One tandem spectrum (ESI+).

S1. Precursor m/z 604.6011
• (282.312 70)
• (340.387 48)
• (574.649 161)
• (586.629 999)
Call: Ion formula probably C40H78NO2+. A better scan would help confirm this. Some main peaks are unassigned, so the spectrum may be mixed. RT 24.5 min.

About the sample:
Organism: Homo sapiens
Mass spectrometer: LTQ Velos ETD
Preparation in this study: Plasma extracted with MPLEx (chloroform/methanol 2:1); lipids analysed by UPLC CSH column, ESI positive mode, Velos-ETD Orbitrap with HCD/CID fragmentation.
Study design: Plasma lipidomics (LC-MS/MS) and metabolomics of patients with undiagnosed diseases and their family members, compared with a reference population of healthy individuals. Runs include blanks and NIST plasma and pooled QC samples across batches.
Method: LC-MS/MS lipidomics, positive mode
Material: blood plasma
Study: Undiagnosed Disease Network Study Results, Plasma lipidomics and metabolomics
